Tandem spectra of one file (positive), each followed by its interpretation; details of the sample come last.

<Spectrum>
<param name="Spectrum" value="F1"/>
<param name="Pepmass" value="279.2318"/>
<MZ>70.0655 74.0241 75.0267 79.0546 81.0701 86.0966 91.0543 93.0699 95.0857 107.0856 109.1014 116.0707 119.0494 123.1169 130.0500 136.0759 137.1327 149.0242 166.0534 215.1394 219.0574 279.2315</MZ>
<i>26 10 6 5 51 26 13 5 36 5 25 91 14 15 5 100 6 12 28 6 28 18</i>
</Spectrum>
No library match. Formula: undetermined. Fragments with one fitting formula: 137.1327 C10H17+, 123.1169 C9H15+, 109.1014 C8H13+, 107.0856 C8H11+, 95.0857 C7H11+, 93.0699 C7H9+, 91.0543 C7H7+, 86.0966 C5H12N+, 81.0701 C6H9+, 79.0546 C6H7+, 74.0241 C2H4NO2+, 70.0655 C4H8N+. Often a marker: 86.0966 (leucine or isoleucine immonium), 70.0655 (proline immonium); isomers are possible. Retention 6.5 min.

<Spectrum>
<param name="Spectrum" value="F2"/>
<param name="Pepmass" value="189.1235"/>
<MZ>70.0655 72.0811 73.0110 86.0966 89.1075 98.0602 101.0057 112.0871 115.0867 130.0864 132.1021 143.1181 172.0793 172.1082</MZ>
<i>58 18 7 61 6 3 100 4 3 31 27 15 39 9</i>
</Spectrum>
Likely formula C8H16N2O3 ([M+H]+, ion C8H17N2O3+). Confidence 0.97. Retention 3.4 min.
Annotated peaks: 70.0655: C4H8N+ loss of C4H9NO3; 72.0811: C4H10N+ loss of C4H7NO3; 86.0966: C5H12N+ loss of C3H5NO3; 89.1075: C4H13N2+ loss of C4H4O3; 130.0864: C6H12NO2+ loss of C2H5NO; 132.1021: C6H14NO2+ loss of C2H3NO; 143.1181: C7H15N2O+ loss of CH2O2
Chance of each structure for C8H16N2O3 [M+H]+: 13% Gly-Leu, CC(C)CC(NC(=O)CN)C(=O)O; 6% Gly-Ile, CCC(C)C(NC(=O)CN)C(=O)O; 81% other

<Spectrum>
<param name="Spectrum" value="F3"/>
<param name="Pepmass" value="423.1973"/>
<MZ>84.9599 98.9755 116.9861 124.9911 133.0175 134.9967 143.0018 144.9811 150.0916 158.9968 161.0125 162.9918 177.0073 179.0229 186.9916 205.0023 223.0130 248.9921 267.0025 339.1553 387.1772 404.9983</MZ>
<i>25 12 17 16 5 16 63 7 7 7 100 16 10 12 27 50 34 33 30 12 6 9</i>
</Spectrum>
Likely metal adduct ion. Confidence 0.53. Retention 5.1 min.

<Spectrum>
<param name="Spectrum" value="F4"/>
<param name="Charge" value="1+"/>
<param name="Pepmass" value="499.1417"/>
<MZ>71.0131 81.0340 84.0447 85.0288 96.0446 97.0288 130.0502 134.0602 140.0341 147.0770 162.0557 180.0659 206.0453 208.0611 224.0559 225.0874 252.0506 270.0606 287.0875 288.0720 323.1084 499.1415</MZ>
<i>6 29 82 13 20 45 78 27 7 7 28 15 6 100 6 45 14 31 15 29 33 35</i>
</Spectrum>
Likely formula C17H26N2O15 ([M+H]+, ion C17H27N2O15+). Confidence 0.80. Retention 5.8 min.
Annotated peaks: 71.0131: C3H3O2+; 81.0340: C5H5O+; 84.0447: C4H6NO+; 85.0288: C4H5O2+; 96.0446: C5H6NO+; 97.0288: C5H5O2+; 130.0502: C5H8NO3+; 134.0602: C8H8NO+; 140.0341: C6H6NO3+; 147.0770: C5H11N2O3+; 162.0557: C9H8NO2+; 180.0659: C9H10NO3+; 206.0453: C10H8NO4+; 208.0611: C10H10NO4+; 224.0559: C10H10NO5+; 225.0874: C10H13N2O4+; 252.0506: C11H10NO6+; 270.0606: C11H12NO7+; 287.0875: C11H15N2O7+; 288.0720: C11H14NO8+; 323.1084: C11H19N2O9+ loss of C6H8O6; 499.1415: C17H27N2O15+ (precursor)

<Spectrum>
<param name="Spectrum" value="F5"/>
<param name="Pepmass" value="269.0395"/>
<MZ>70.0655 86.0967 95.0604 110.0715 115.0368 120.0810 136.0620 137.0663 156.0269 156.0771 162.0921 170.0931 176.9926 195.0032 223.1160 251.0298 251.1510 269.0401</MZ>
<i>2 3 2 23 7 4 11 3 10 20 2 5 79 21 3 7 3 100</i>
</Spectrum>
Tentative composition C6H15NaO8P+. Another ion of the same compound would help confirm this. Confidence 0.73. Retention 4.4 min.
Annotated peaks: 115.0368: C3H8NaO3+ loss of C3H7O5P; 176.9926: C3H7NaO5P+ loss of C3H8O3; 195.0032: C3H9NaO6P+ loss of C3H6O2; 251.0298: C6H13NaO7P+ loss of H2O; 269.0401: C6H15NaO8P+ (precursor)

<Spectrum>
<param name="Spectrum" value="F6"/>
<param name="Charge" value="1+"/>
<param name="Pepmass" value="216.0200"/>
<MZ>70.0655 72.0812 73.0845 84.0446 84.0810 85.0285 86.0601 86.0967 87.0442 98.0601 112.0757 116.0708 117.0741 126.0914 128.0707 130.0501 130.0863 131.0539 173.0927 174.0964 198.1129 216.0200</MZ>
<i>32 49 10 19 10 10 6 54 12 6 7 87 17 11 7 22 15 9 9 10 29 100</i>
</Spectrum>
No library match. Formula: undetermined. Retention 3.7 min.

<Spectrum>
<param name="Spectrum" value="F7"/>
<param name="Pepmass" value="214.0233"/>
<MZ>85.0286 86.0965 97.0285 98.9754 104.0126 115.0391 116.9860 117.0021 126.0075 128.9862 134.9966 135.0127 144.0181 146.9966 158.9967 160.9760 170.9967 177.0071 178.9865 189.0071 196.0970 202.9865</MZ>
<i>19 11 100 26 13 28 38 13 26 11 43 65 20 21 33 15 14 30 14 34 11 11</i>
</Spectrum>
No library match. Formula: undetermined. Losses from the precursor: H2O + NH3 to 178.9865. Retention 2.5 min.

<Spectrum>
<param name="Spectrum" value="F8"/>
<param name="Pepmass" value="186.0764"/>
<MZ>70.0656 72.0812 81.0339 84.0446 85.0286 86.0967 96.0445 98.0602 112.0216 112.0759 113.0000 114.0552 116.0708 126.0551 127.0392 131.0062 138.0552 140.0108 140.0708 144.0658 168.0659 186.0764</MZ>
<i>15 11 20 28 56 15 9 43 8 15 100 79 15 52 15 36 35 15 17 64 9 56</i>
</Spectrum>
Composition C8H12NO4+; not identified further. Confidence 1.00. Retention 5.6 min.
Annotated peaks: 70.0656: C4H8N+ loss of C4H4O4; 72.0812: C4H10N+ loss of C4H2O4; 81.0339: C5H5O+ loss of C3H7NO3; 84.0446: C4H6NO+ loss of C4H6O3; 85.0286: C4H5O2+ loss of C4H7NO2; 86.0967: C5H12N+ loss of C3O4; 96.0445: C5H6NO+ loss of C3H6O3; 98.0602: C5H8NO+ loss of C3H4O3; 112.0759: C6H10NO+ loss of C2H2O3; 114.0552: C5H8NO2+ loss of C3H4O2; 116.0708: C5H10NO2+ loss of C3H2O2; 126.0551: C6H8NO2+ loss of C2H4O2; 127.0392: C6H7O3+ loss of C2H5NO; 138.0552: C7H8NO2+ loss of CH4O2; 140.0108: C6H4O4+•; 140.0708: C7H10NO2+ loss of CH2O2; 144.0658: C6H10NO3+ loss of C2H2O; 168.0659: C8H10NO3+ loss of H2O; 186.0764: C8H12NO4+ (precursor)

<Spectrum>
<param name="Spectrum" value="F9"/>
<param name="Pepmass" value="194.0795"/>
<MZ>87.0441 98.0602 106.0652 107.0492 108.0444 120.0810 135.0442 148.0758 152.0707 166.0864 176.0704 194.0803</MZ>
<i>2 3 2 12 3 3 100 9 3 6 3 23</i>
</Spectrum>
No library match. Candidate ion formulas, none certain: C8H13NNaO3+ 0.08. Fragments with one fitting formula: 107.0492 C7H7O+. Retention 6.8 min.

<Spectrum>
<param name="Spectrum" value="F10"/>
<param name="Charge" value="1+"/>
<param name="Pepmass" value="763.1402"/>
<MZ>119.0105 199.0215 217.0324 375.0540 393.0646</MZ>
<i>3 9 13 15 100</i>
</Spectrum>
Tentative composition C24H36NaO26+. Confidence 0.81. Retention 4.2 min.
Annotated peaks: 199.0215: C6H8NaO6+; 217.0324: C6H10NaO7+; 375.0540: C12H16NaO12+; 393.0646: C12H18NaO13+

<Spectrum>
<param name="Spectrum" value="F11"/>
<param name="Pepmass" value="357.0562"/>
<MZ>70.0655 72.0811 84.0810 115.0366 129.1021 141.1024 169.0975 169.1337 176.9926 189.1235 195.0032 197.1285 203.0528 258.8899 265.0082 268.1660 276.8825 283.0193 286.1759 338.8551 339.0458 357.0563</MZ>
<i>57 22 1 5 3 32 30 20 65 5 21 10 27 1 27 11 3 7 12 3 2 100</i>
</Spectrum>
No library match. Formula: undetermined. Losses from the precursor: C6H10O5 to 195.0032, C6H12O6 to 176.9926. Fragments with one fitting formula: 141.1024 C7H13N2O+, 72.0811 C4H10N+, 70.0655 C4H8N+. Often a marker: 70.0655 (proline immonium); isomers are possible. Retention 3.8 min.

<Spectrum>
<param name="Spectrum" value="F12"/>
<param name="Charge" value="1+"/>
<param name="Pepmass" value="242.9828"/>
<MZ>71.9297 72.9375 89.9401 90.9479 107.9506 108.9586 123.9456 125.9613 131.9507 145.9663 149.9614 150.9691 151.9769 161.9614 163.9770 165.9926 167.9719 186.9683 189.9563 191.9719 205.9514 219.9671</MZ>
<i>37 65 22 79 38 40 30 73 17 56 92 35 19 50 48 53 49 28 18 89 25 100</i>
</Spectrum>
Likely inorganic or metal-containing ion. Confidence 0.80. Retention 5.5 min.

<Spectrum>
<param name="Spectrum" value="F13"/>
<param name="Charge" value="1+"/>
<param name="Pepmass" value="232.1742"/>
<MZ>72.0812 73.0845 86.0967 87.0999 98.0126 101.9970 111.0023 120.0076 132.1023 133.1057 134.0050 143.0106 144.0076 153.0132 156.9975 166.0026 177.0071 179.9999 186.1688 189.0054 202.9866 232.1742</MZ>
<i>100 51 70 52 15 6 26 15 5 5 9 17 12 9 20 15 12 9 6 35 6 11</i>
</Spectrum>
Composition C11H23N2O3+; not identified further. The selected precursor is its M+1 isotope peak. Retention 5.3 min.

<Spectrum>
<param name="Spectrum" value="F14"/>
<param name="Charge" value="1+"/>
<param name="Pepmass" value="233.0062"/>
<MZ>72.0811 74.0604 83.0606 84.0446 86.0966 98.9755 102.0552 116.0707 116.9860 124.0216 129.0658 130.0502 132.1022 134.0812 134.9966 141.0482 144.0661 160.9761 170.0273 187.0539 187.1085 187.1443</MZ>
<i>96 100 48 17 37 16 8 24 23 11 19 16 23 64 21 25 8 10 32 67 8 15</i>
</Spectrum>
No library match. Formula: undetermined. Fragments with one fitting formula: 84.0446 C4H6NO+. Often a marker: 84.0446 (glutamate or glutamine fragment); isomers are possible. Retention 2.7 min.

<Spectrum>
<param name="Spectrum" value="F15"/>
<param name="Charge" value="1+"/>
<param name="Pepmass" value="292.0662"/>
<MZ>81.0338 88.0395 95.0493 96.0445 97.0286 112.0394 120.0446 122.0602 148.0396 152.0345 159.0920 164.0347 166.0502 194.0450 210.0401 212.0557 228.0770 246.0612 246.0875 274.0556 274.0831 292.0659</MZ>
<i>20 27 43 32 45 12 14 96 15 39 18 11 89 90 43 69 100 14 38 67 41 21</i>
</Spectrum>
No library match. Formula: undetermined. Losses from the precursor: H2O to 274.0556, CH2O2 to 246.0612. Fragments with one fitting formula: 112.0394 C5H6NO2+, 97.0286 C5H5O2+, 96.0445 C5H6NO+, 88.0395 C3H6NO2+, 81.0338 C5H5O+. Retention 4.3 min.

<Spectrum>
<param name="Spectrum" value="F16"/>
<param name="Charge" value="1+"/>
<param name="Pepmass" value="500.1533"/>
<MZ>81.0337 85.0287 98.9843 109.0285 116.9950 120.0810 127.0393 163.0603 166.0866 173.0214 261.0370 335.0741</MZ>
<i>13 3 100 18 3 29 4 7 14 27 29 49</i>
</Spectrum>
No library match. Candidate ion formulas, none certain: C23H27NNaO10+ 0.61. The first would be C23H27NO10 as [M+Na]+. Assuming C23H27NNaO10+: peaks explained: 335.0741 C14H16NaO8+, 261.0370 C11H10NaO6+, 173.0214 C8H6NaO3+, 166.0866 C9H12NO2+, 163.0603 C6H11O5+, 127.0393 C6H7O3+, 120.0810 C8H10N+, 109.0285 C6H5O2+, 81.0337 C5H5O+. Retention 3.8 min.

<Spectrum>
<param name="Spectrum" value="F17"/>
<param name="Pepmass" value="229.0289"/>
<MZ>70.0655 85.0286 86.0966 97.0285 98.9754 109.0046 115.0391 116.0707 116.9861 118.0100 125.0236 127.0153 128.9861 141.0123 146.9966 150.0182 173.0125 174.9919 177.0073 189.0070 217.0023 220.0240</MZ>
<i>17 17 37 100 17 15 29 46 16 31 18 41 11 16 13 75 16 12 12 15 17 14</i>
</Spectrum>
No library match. Formula: undetermined. Fragments with one fitting formula: 125.0236 C6H5O3+, 115.0391 C5H7O3+, 97.0285 C5H5O2+, 85.0286 C4H5O2+, 70.0655 C4H8N+. Often a marker: 70.0655 (proline immonium); isomers are possible. Retention 2.6 min.

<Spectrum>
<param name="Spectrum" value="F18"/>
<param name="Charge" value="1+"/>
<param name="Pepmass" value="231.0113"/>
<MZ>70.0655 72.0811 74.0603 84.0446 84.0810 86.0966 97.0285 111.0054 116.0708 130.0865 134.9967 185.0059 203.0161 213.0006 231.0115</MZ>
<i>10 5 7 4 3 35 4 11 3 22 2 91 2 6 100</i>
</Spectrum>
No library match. Formula: undetermined. Losses from the precursor: CH2O2 to 185.0059. Retention 2.9 min.

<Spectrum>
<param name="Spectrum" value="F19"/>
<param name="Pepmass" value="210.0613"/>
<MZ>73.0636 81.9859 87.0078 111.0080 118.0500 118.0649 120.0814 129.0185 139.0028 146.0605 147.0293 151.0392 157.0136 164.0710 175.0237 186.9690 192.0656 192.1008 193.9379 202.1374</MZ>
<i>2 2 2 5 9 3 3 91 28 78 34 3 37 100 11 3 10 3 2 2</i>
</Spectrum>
[M+NH4]+ of C6H8O7; best candidate, uncertain: Citric acid, O=C(O)CC(O)(CC(=O)O)C(=O)O. Confidence 0.64. Retention 4.8 min.
Annotated peaks: 111.0080: C5H3O3+ loss of CH9NO4; 129.0185: C5H5O4+ loss of CH7NO3; 147.0293: C5H7O5+ loss of CH5NO2; 157.0136: C6H5O5+ loss of 2 H2O + NH3; 175.0237: C6H7O6+ loss of H2O + NH3
Chance of each structure for C6H8O7 [M+NH4]+: 64% Citric acid, O=C(O)CC(O)(CC(=O)O)C(=O)O; 11% 2-(dioxiran-3-ylmethyl)-2-hydroxybutanedioic acid, O=C(O)CC(O)(CC1OO1)C(=O)O; 6% 2-[(3R)-3,5,5-trihydroxy-2-oxooxolan-3-yl]acetic acid, O=C(O)CC1(O)CC(O)(O)OC1=O; 5% 1-hydroxypropane-1,1,3-tricarboxylic acid, O=C(O)CCC(O)(C(=O)O)C(=O)O; 14% other

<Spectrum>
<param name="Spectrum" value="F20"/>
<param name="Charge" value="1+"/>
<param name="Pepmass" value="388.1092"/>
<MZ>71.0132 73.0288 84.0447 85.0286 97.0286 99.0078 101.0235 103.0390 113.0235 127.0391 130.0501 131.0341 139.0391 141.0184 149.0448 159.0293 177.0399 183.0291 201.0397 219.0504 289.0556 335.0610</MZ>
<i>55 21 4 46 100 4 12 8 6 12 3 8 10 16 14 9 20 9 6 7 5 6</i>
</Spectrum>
Tentatively Digalacturonate, O=C(O)C1OC(OC2C(C(=O)O)OC(O)C(O)C2O)C(O)C(O)C1O or a related isomer (C12H18O13, [M+NH4]+). Confidence 0.59. Retention 4.2 min.
Annotated peaks: 71.0132: C3H3O2+; 73.0288: C3H5O2+; 85.0286: C4H5O2+; 97.0286: C5H5O2+; 101.0235: C4H5O3+; 103.0390: C4H7O3+; 113.0235: C5H5O3+; 127.0391: C6H7O3+; 131.0341: C5H7O4+; 139.0391: C7H7O3+; 141.0184: C6H5O4+; 149.0448: C5H9O5+; 159.0293: C6H7O5+; 177.0399: C6H9O6+; 183.0291: C8H7O5+; 201.0397: C8H9O6+ loss of C4H13NO7; 219.0504: C8H11O7+ loss of C4H11NO6; 289.0556: C11H13O9+ loss of CH9NO4; 335.0610: C12H15O11+ loss of 2 H2O + NH3
Chance of each structure for C12H18O13 [M+NH4]+: 23% O=CC(O)C(O)C(O)C(O)C(=O)OC(C=O)C(O)C(O)C(O)C(=O)O; 17% Digalacturonate, O=C(O)C1OC(OC2C(C(=O)O)OC(O)C(O)C2O)C(O)C(O)C1O; 60% other

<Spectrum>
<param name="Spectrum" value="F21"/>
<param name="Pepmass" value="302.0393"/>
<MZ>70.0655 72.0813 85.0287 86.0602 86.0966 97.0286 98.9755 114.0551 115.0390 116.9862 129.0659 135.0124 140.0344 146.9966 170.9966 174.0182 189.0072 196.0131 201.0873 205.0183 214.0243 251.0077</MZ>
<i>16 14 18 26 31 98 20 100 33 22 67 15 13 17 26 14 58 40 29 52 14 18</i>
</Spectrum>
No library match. Formula: undetermined. Fragments with one fitting formula: 140.0344 C6H6NO3+, 115.0390 C5H7O3+, 97.0286 C5H5O2+, 86.0966 C5H12N+, 86.0602 C4H8NO+, 85.0287 C4H5O2+, 72.0813 C4H10N+, 70.0655 C4H8N+. Often a marker: 86.0966 (leucine or isoleucine immonium), 70.0655 (proline immonium); isomers are possible. Retention 2.7 min.

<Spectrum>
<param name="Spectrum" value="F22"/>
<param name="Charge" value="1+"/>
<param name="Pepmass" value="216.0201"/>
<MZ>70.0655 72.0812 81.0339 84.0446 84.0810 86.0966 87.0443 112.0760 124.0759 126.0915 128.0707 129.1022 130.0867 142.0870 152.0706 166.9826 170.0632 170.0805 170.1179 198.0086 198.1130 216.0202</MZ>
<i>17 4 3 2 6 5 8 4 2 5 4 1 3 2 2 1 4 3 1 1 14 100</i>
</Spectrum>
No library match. Formula: undetermined. Retention 5.6 min.

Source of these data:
Organism: Solanum lycopersicum
Mass spectrometer: Q Exactive
Extract: methanol-water (1:1)
Material: Seed
Method: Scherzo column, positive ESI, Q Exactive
Title: Tomato Endophyte Positive Mode
Repository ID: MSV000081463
